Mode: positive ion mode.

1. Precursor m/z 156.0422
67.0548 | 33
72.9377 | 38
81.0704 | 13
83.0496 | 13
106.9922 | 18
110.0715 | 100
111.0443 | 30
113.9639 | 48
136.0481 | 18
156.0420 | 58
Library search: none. No confident formula. Low-mass fragments fit 111.0443 C6H7O2+, 83.0496 C5H7O+. Elutes at 86 s.

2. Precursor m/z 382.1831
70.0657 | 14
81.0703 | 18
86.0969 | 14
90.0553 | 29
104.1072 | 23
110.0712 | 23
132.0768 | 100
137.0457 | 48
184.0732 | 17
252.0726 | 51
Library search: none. No confident formula. Low-mass fragments fit 110.0712 C5H8N3+, 104.1072 C5H14NO+, 90.0553 C3H8NO2+, 86.0969 C5H12N+, 81.0703 C6H9+, 70.0657 C4H8N+. Commonly read as 110.0712 (histidine immonium), 104.1072 (choline), though other structures fit. Elutes at 75 s.

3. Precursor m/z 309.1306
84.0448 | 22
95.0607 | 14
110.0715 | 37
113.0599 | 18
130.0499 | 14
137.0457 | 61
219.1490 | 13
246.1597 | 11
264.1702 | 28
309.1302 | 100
[M+Na]+ of C14H22O6; best candidate, uncertain: C=C(C)C(=O)OCCOCCOCCOC(=O)C(=C)C. Another ion of the same compound would help confirm this. Elutes at 69 s.
Peak formulas, by exact mass: 309.1302: C14H22NaO6+ (precursor); 137.0457: C4H9O5+; 113.0599: C6H9O2+

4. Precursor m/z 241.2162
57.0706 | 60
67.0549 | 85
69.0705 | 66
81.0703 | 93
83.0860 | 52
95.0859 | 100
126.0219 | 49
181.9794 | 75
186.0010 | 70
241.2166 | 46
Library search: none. No confident formula. Low-mass fragments fit 95.0859 C7H11+, 83.0860 C6H11+, 81.0703 C6H9+, 69.0705 C5H9+, 67.0549 C5H7+, 57.0706 C4H9+. Elutes at 84 s.

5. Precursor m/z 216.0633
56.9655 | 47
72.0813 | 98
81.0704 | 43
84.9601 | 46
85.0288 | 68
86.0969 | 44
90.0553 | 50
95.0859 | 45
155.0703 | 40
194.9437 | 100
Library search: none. No confident formula. Low-mass fragments fit 90.0553 C3H8NO2+, 85.0288 C4H5O2+, 81.0704 C6H9+, 72.0813 C4H10N+. Elutes at 87 s.

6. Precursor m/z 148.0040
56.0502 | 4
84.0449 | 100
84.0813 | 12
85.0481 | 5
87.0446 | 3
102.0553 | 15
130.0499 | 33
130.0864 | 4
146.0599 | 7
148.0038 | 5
Composition C2H7NNaO3S+; not identified further. Another ion of the same compound would help confirm this. Some main peaks are unassigned, so the spectrum may be mixed. Elutes at 74 s.

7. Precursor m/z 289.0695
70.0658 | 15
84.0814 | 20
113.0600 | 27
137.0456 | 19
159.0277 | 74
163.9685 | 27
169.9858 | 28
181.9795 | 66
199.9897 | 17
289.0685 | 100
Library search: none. No confident formula. Low-mass fragments fit 113.0600 C6H9O2+, 84.0814 C5H10N+, 70.0658 C4H8N+. Commonly read as 84.0814 (lysine or pipecolate immonium), 70.0658 (proline immonium), though other structures fit. Elutes at 87 s.

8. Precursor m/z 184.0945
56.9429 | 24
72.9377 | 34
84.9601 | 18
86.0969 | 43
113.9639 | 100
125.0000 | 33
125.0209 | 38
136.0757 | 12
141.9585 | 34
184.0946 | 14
Ion formula probably C7H15NNaO3+. Another ion of the same compound would help confirm this. Some main peaks are unassigned, so the spectrum may be mixed. Elutes at 81 s.

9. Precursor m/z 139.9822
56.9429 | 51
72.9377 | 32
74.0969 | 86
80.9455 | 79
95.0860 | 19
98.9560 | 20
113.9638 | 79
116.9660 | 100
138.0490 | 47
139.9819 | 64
Reads as inorganic or metal-containing ion. Elutes at 86 s.

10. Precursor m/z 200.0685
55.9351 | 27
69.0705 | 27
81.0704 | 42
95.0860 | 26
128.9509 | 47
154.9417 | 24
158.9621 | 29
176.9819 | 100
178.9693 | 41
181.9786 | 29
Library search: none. No confident formula. Low-mass fragments fit 81.0704 C6H9+, 69.0705 C5H9+. Elutes at 70 s.

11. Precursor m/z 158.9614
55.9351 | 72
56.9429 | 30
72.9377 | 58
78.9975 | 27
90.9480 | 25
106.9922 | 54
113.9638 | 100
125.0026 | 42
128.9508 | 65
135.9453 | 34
Reads as inorganic or metal-containing ion. Elutes at 73 s.

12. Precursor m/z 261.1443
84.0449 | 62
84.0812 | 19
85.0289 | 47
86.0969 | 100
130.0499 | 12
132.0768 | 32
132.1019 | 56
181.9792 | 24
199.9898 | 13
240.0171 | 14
C11H21N2O5+; most likely C11H20N2O5 as [M+H]+. No structure assigned. Class: Carboxylic acids and derivatives. Elutes at 79 s.
Peak formulas, by exact mass: 132.1019: C6H14NO2+; 130.0499: C5H8NO3+; 86.0969: C5H12N+; 85.0289: C4H5O2+; 84.0812: C5H10N+; 84.0449: C4H6NO+
Candidates for C11H20N2O5 [M+H]+, with the chance of each: gamma-Glu-Ile, CCC(C)C(NC(=O)CCC(N)C(=O)O)C(=O)O 0.23; gamma-Glutamylleucine, CC(C)CC(NC(=O)CCC(N)C(=O)O)C(=O)O 0.22; something else 0.55

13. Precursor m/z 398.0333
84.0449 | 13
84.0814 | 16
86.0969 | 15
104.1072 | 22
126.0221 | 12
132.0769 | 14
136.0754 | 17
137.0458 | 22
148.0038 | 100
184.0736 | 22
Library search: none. No confident formula. Low-mass fragments fit 104.1072 C5H14NO+, 86.0969 C5H12N+, 84.0814 C5H10N+, 84.0449 C4H6NO+. Commonly read as 104.1072 (choline), 84.0814 (lysine or pipecolate immonium), though other structures fit. Elutes at 79 s.

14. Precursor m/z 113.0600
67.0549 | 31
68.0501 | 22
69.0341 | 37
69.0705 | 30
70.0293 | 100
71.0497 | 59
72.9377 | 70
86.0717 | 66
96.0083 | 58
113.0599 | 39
Ion formula probably C6H9O2+. Possibly formed in the source. Elutes at 70 s.

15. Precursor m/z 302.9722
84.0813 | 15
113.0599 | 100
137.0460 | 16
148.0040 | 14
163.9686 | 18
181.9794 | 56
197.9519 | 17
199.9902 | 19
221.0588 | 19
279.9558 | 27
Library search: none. No confident formula. Low-mass fragments fit 84.0813 C5H10N+. Commonly read as 84.0813 (lysine or pipecolate immonium), though other structures fit. Elutes at 76 s.

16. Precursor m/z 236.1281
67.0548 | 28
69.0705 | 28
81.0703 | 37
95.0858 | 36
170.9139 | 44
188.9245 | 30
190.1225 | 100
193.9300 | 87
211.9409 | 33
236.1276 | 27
C13H18NO3+; most likely C13H17NO3 as [M+H]+. No structure assigned. Elutes at 84 s.
Peak formulas, by exact mass: 236.1276: C13H18NO3+ (precursor); 190.1225: C12H16NO+; 95.0858: C7H11+; 81.0703: C6H9+; 69.0705: C5H9+; 67.0548: C5H7+

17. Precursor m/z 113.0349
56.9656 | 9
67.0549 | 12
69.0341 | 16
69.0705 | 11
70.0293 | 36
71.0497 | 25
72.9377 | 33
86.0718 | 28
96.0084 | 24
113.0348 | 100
[M+H]+ of C4H4N2O2, probably Uracil, O=c1cc[nH]c(=O)[nH]1. Elutes at 80 s.

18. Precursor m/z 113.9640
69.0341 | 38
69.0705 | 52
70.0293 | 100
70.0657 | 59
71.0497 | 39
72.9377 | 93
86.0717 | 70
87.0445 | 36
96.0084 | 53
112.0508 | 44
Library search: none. No confident formula. Elutes at 87 s.

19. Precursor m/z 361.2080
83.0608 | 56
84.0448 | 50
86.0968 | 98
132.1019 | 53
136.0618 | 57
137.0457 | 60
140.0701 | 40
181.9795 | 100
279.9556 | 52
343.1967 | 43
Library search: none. No confident formula. Low-mass fragments fit 86.0968 C5H12N+, 84.0448 C4H6NO+, 83.0608 C4H7N2+. Commonly read as 84.0448 (glutamate or glutamine fragment), though other structures fit. Elutes at 73 s.

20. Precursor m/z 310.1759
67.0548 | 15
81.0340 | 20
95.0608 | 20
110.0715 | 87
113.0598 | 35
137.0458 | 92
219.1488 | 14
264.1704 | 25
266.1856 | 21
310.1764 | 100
C15H24N3O4+; most likely C15H23N3O4 as [M+H]+. No structure assigned. Elutes at 74 s.
Peak formulas, by exact mass: 310.1764: C15H24N3O4+ (precursor); 264.1704: C14H22N3O2+; 219.1488: C13H19N2O+; 113.0598: C6H9O2+; 110.0715: C5H8N3+; 95.0608: C5H7N2+; 81.0340: C5H5O+; 67.0548: C5H7+

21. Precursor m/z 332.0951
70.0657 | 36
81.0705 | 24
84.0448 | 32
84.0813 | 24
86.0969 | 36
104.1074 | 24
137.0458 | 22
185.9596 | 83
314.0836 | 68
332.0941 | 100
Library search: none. No confident formula. Low-mass fragments fit 104.1074 C5H14NO+, 86.0969 C5H12N+, 84.0813 C5H10N+, 84.0448 C4H6NO+, 81.0705 C6H9+, 70.0657 C4H8N+. Commonly read as 104.1074 (choline), 84.0813 (lysine or pipecolate immonium), 84.0448 (glutamate or glutamine fragment), though other structures fit. Elutes at 85 s.

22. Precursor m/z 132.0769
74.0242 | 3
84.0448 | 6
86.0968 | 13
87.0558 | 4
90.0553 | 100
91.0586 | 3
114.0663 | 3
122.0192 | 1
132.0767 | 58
[M+H]+ of C4H9N3O2, probably Creatine, CN(CC(=O)O)C(=N)N. Elutes at 68 s.
Peak formulas, by exact mass: 132.0767: C4H10N3O2+ (precursor); 90.0553: C3H8NO2+; 87.0558: C3H7N2O+
Candidates for C4H9N3O2 [M+H]+, with the chance of each: Creatine, CN(CC(=O)O)C(=N)N 0.88; something else 0.12

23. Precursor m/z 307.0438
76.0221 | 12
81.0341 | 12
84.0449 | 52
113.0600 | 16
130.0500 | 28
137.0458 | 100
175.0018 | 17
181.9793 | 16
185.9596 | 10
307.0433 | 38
Ion formula probably C10H12KN4O5+. Another ion of the same compound would help confirm this. Elutes at 78 s.
Peak formulas, by exact mass: 307.0433: C10H12KN4O5+ (precursor); 175.0018: C5H4KN4O+; 130.0500: C5H8NO3+; 113.0600: C6H9O2+; 84.0449: C4H6NO+; 81.0341: C5H5O+

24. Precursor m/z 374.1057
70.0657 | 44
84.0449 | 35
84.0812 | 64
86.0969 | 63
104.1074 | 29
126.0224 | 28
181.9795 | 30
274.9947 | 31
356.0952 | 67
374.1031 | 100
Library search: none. Formula candidates: C19H20NO5S+ (score 0.19, explains 73%). Low-mass fragments fit 104.1074 C5H14NO+, 86.0969 C5H12N+, 84.0812 C5H10N+, 84.0449 C4H6NO+, 70.0657 C4H8N+. Commonly read as 104.1074 (choline), 84.0812 (lysine or pipecolate immonium), 84.0449 (glutamate or glutamine fragment), though other structures fit. Elutes at 75 s.

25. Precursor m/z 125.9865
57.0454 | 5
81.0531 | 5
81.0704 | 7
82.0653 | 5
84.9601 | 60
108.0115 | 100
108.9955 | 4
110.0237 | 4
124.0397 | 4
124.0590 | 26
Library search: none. No confident formula. Elutes at 87 s.

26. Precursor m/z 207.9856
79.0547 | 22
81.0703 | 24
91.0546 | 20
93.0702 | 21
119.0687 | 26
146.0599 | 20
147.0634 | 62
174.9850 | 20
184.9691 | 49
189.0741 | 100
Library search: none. No confident formula. Elutes at 71 s.

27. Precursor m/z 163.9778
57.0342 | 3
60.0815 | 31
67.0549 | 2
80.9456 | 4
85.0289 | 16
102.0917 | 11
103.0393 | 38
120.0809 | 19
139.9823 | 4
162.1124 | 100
Ion formula probably C2H7KNO3S+. Another ion of the same compound would help confirm this. Some main peaks are unassigned, so the spectrum may be mixed. Elutes at 83 s.

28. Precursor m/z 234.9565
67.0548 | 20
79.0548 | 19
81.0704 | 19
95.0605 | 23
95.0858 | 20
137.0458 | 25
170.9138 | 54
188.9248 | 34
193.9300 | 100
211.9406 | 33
Reads as inorganic or metal-containing ion. Elutes at 73 s.

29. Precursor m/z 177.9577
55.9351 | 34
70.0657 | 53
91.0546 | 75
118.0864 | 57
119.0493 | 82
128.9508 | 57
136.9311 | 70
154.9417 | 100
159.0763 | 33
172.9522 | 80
Reads as metal adduct ion. Elutes at 73 s.

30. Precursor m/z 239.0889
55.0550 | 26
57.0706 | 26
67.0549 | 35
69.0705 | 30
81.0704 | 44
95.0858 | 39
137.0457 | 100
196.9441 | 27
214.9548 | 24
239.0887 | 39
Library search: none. No confident formula. Low-mass fragments fit 95.0858 C7H11+, 81.0704 C6H9+, 69.0705 C5H9+, 67.0549 C5H7+, 57.0706 C4H9+, 55.0550 C4H7+. Elutes at 81 s.

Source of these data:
Species: Mus musculus
Mass spectrometer: Q Exactive
Preparation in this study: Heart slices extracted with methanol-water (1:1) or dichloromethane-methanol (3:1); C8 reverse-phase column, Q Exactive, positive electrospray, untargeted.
Material: heart slices
Method: C8 column, positive mode, Q Exactive
Extract: dichloromethane-methanol (3:1)
Dataset: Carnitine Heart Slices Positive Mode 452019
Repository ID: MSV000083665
